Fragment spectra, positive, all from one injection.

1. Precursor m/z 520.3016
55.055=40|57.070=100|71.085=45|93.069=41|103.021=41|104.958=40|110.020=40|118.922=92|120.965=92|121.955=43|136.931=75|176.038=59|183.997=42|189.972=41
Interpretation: The ion is C23H48NNaO8P+. This scan alone may not settle the call. Eluted at 3.8 min.

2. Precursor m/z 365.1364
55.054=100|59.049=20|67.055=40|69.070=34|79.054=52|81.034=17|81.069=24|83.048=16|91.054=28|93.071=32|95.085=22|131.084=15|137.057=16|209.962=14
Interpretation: Best ion formula, uncertain: C20H22NaO5+. This scan alone may not settle the call. Eluted at 3.8 min.
Fragment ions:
137.057 C6H10NaO2+
95.085 C7H11+
91.054 C7H7+
83.048 C5H7O+
81.069 C6H9+
81.034 C5H5O+
79.054 C6H7+
69.070 C5H9+
59.049 C3H7O+
55.054 C4H7+

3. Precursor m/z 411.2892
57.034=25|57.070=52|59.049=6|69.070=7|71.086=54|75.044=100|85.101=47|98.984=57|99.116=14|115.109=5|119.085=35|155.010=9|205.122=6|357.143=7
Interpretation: Small ions: 119.085 C9H11+, 85.101 C6H13+, 75.044 C3H7O2+, 71.086 C5H11+, 69.070 C5H9+, 59.049 C3H7O+, 57.070 C4H9+, 57.034 C3H5O+. Eluted at 3.8 min.

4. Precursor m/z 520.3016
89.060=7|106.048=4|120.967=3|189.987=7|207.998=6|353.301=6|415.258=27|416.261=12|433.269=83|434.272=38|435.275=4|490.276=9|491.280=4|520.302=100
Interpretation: Likely the lipid LPS O-17:0 (C23H48NO8P, [M+Na]+). Eluted at 3.8 min.
Fragment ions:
520.302 C23H48NNaO8P+ (precursor)
353.301 C20H42NaO3+
207.998 C3H8NNaO6P+
189.987 C3H6NNaO5P+
89.060 C4H9O2+

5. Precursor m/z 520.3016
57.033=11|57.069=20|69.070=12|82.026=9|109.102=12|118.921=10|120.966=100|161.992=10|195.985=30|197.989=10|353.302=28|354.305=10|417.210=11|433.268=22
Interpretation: The ion is C23H48NNaO8P+. This scan alone may not settle the call. Eluted at 3.8 min.

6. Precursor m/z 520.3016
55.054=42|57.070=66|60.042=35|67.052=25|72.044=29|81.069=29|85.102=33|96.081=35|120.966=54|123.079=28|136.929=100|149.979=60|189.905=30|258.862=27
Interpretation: The ion is C23H48NNaO8P+. This scan alone may not settle the call. Eluted at 3.8 min.
Fragment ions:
123.079 C6H12NaO+
96.081 C6H10N+
85.102 C6H13+
81.069 C6H9+
72.044 C3H6NO+
57.070 C4H9+
55.054 C4H7+

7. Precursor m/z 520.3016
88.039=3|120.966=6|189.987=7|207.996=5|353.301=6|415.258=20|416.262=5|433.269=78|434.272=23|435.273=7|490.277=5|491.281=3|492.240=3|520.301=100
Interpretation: Likely the lipid LPS O-17:0 (C23H48NO8P, [M+Na]+). Eluted at 3.9 min.
Fragment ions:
520.301 C23H48NNaO8P+ (precursor)
415.258 C20H41NaO5P+
353.301 C20H42NaO3+
189.987 C3H6NNaO5P+
88.039 C3H6NO2+

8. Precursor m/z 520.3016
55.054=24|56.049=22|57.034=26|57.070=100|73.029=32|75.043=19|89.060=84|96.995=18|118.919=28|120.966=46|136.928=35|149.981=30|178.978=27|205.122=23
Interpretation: Likely the lipid LPS O-17:0 (C23H48NO8P, [M+Na]+). This scan alone may not settle the call. Eluted at 3.9 min.
Fragment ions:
205.122 C13H17O2+
89.060 C4H9O2+
75.043 C3H7O2+
73.029 C3H5O2+
57.070 C4H9+
57.034 C3H5O+
56.049 C3H6N+
55.054 C4H7+

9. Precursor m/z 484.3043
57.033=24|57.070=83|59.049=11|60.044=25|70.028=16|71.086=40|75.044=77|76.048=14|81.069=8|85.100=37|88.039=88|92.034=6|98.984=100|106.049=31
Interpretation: Likely the lipid LPS O-16:0 (C22H46NO8P, [M+H]+). Eluted at 3.9 min.
Fragment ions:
106.049 C3H8NO3+
98.984 H4O4P+
92.034 C2H6NO3+
88.039 C3H6NO2+
85.100 C6H13+
75.044 C3H7O2+
71.086 C5H11+
70.028 C3H4NO+
60.044 C2H6NO+
59.049 C3H7O+
57.070 C4H9+
57.033 C3H5O+

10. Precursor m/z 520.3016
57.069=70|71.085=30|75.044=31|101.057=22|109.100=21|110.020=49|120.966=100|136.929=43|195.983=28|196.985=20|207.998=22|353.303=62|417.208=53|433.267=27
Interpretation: The ion is C23H48NNaO8P+. This scan alone may not settle the call. Eluted at 3.9 min.
Fragment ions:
433.267 C20H43NaO6P+ loss of C3H5NO2
207.998 C3H8NNaO6P+
109.100 C8H13+
75.044 C3H7O2+
71.085 C5H11+
57.069 C4H9+

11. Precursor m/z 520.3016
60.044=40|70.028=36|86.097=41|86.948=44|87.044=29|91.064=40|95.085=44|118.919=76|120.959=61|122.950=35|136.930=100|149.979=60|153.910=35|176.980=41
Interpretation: The ion is C23H48NNaO8P+. This scan alone may not settle the call. Eluted at 3.9 min.

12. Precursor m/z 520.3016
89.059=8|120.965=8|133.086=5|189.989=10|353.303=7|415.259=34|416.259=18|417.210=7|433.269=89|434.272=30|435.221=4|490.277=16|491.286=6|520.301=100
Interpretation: Likely the lipid LPS O-17:0 (C23H48NO8P, [M+Na]+). Eluted at 3.9 min.
Fragment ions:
520.301 C23H48NNaO8P+ (precursor)
433.269 C20H43NaO6P+ loss of C3H5NO2
133.086 C6H13O3+
89.059 C4H9O2+

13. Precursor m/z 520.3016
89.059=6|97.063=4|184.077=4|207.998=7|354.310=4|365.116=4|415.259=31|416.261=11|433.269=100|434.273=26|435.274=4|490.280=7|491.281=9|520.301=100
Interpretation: Likely the lipid LPS O-17:0 (C23H48NO8P, [M+Na]+). Eluted at 4.0 min.
Fragment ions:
520.301 C23H48NNaO8P+ (precursor)
207.998 C3H8NNaO6P+
89.059 C4H9O2+

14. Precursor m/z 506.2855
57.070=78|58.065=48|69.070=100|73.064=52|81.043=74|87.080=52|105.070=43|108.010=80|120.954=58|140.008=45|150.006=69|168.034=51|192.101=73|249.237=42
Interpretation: Small ions: 105.070 C8H9+, 69.070 C5H9+, 58.065 C3H8N+, 57.070 C4H9+. Eluted at 4.0 min.

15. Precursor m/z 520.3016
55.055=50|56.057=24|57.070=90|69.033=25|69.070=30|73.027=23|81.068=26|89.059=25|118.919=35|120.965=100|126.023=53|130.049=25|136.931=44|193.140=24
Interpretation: The ion is C23H48NNaO8P+. This scan alone may not settle the call. Eluted at 4.0 min.
Fragment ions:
130.049 C5H8NO3+
89.059 C4H9O2+
69.070 C5H9+
69.033 C4H5O+
57.070 C4H9+
55.055 C4H7+

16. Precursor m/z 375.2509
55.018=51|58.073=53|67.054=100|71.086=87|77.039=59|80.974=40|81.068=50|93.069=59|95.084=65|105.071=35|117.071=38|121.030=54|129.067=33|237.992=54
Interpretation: Best ion formula, uncertain: C21H36NaO4+. Eluted at 4.2 min.
Fragment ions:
117.071 C9H9+
93.069 C7H9+
77.039 C6H5+
71.086 C5H11+
67.054 C5H7+
55.018 C3H3O+

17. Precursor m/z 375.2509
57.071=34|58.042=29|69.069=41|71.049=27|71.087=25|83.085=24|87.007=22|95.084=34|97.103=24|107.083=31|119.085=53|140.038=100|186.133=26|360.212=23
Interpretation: Best ion formula, uncertain: C23H35O4+. This scan alone may not settle the call. Some main peaks are unassigned, so the spectrum may be mixed. Eluted at 4.2 min.

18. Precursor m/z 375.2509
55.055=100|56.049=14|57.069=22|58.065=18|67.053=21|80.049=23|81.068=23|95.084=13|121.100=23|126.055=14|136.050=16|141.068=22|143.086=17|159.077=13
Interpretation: Best ion formula, uncertain: C23H35O4+. This scan alone may not settle the call. Eluted at 4.2 min.

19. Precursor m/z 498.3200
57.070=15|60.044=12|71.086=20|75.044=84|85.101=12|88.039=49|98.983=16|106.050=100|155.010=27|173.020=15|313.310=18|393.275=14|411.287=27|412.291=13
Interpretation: Tentatively the lipid LPS O-17:0 (C23H48NO8P, [M+H]+). Eluted at 4.3 min.
Fragment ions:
411.287 C20H44O6P+ loss of C3H5NO2
393.275 C20H42O5P+
313.310 C20H41O2+
173.020 C3H10O6P+
155.010 C3H8O5P+
106.050 C3H8NO3+
88.039 C3H6NO2+
85.101 C6H13+
75.044 C3H7O2+
71.086 C5H11+
60.044 C2H6NO+
57.070 C4H9+

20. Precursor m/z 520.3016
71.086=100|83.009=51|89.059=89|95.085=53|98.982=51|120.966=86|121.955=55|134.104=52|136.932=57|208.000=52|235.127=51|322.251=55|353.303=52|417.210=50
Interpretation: Tentatively the lipid LPS O-17:0 (C23H48NO8P, [M+Na]+). This ion alone may not settle the call. Eluted at 4.3 min.
Fragment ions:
95.085 C7H11+
89.059 C4H9O2+
83.009 C2H4NaO2+
71.086 C5H11+

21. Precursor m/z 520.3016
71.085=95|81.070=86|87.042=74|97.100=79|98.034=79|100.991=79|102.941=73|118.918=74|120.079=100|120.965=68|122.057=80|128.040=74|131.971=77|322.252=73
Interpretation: The ion is C23H48NNaO8P+. This ion alone may not settle the call. Eluted at 4.3 min.

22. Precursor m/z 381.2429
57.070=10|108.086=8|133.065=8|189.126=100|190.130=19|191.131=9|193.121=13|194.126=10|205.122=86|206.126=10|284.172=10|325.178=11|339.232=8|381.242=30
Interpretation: The ion is C25H33O3+. This scan alone may not settle the call. Eluted at 4.4 min.
Fragment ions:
381.242 C25H33O3+ (precursor)
339.232 C23H31O2+ loss of C2H2O
325.178 C21H25O3+ loss of C4H8
205.122 C13H17O2+
189.126 C13H17O+
133.065 C9H9O+
57.070 C4H9+

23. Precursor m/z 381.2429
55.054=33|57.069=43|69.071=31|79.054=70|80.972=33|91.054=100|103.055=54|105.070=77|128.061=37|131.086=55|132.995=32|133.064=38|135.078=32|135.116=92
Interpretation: Best ion formula, uncertain: C25H33O3+. Eluted at 4.4 min.
Possible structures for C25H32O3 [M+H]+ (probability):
Nilestriol, C#CC1(O)C(O)CC2C3CCc4cc(OC5CCCC5)ccc4C3CCC21C, p=46%
C#CC1(O)CCC2C3CCc4cc(OC5CCCC5)ccc4C3C(O)CC21C, p=5%
not listed, p=49%
Fragment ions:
135.116 C10H15+
131.086 C10H11+
105.070 C8H9+
103.055 C8H7+
91.054 C7H7+
79.054 C6H7+
57.069 C4H9+
55.054 C4H7+

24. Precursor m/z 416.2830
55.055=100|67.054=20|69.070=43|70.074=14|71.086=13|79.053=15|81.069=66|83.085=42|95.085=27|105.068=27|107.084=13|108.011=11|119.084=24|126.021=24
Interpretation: Best ion formula, uncertain: C22H42NO4S+. Eluted at 4.4 min.
Fragment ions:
126.021 C2H8NO3S+
108.011 C2H6NO2S+
95.085 C7H11+
83.085 C6H11+
81.069 C6H9+
71.086 C5H11+
69.070 C5H9+
67.054 C5H7+
55.055 C4H7+

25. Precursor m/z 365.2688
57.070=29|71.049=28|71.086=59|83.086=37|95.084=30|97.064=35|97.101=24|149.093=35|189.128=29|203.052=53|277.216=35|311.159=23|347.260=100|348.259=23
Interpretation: The ion is C22H37O4+. Eluted at 4.4 min.

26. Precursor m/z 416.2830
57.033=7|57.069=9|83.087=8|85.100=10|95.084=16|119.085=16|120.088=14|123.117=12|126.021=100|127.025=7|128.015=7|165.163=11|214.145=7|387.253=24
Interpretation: Tentatively the lipid FA 20:2 amide of taurine (C22H41NO4S, [M+H]+). Eluted at 4.5 min.
Fragment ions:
165.163 C12H21+
126.021 C2H8NO3S+
123.117 C9H15+
119.085 C9H11+
57.033 C3H5O+

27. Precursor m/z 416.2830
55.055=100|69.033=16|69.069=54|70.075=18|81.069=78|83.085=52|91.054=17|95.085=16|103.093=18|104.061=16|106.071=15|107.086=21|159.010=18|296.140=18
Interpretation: Best ion formula, uncertain: C22H42NO4S+. Eluted at 4.5 min.
Fragment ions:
107.086 C8H11+
104.061 C8H8+•
95.085 C7H11+
91.054 C7H7+
83.085 C6H11+
81.069 C6H9+
69.069 C5H9+
69.033 C4H5O+
55.055 C4H7+

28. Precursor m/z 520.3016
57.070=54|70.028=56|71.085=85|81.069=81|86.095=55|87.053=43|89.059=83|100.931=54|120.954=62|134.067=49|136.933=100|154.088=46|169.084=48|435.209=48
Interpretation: Small ions: 89.059 C4H9O2+, 81.069 C6H9+, 71.085 C5H11+, 70.028 C3H4NO+, 57.070 C4H9+. Often a marker: 89.059 (polyethylene glycol unit); isomers are possible. Eluted at 4.5 min.

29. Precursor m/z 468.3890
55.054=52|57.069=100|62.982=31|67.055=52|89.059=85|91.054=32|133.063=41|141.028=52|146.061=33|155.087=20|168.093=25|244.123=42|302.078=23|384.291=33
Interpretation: The ion is C24H54NO7+. This scan alone may not settle the call. Eluted at 4.5 min.

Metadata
Organism: Tunicata
Instrument: 6545 Q-TOF LC/MS
Preparation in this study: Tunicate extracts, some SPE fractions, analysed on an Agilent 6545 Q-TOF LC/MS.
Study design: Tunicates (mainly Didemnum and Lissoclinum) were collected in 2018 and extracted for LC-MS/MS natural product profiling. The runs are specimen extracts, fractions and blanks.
Material: tunicate
Method: Agilent 6545 Q-TOF LC/MS
Title: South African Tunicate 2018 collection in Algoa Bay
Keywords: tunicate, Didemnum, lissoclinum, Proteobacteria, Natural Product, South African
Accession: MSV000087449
